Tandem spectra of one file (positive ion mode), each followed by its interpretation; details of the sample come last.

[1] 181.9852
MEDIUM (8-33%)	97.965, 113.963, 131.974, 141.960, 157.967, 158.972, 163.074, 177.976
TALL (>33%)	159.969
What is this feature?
Likely inorganic or metal-containing ion. RT 46 s.

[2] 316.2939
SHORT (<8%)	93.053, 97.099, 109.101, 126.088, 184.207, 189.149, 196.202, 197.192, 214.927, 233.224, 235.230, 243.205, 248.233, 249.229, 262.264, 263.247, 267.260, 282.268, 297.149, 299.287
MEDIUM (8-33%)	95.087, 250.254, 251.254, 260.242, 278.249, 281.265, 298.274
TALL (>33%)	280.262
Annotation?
Small ions: 109.101 C8H13+, 95.087 C7H11+. RT 296 s.

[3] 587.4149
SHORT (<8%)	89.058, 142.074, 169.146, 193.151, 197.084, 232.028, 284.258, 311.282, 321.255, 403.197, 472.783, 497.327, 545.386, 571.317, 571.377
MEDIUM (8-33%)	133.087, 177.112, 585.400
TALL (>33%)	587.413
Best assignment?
Ion formula C30H60NaO9+; adduct and structure open. This ion alone may not settle the call. RT 449 s.

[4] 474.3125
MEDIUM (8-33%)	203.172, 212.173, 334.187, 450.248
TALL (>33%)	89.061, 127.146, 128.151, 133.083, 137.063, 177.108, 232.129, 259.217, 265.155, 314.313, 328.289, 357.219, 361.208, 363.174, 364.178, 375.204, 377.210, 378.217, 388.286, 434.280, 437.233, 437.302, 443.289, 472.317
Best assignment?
Ion formula probably C28H45NO3P+. This ion alone may not settle the call. Much of the strong signal is not assigned to this ion. RT 459 s.

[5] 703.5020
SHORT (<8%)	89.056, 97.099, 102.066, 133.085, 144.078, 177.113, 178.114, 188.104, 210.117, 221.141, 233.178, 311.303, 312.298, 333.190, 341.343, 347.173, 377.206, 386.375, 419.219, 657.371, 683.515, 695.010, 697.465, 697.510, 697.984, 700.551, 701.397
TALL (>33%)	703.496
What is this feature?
Ion formula probably C36H72NaO11+. This ion alone may not settle the call. RT 478 s.

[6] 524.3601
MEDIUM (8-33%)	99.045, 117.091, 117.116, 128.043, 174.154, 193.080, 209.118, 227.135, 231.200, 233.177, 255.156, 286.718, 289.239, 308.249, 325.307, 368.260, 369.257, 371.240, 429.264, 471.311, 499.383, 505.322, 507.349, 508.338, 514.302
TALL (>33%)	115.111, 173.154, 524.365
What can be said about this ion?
Small ions: 173.154 C10H21O2+, 99.045 C5H7O2+. RT 479 s.

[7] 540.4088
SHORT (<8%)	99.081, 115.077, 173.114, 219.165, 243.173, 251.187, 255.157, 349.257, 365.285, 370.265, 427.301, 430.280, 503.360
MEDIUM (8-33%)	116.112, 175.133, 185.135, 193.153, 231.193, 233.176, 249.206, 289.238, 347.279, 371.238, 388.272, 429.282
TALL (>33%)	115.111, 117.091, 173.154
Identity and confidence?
Small ions: 99.081 C6H11O+. RT 489 s.

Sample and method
Species: Homo sapiens
MS platform: maXis
Preparation in this study: Skin swabs extracted and analysed by untargeted LC-MS/MS on a maXis QTOF instrument.
Material: skin swab
Clinical group: healthy
Title: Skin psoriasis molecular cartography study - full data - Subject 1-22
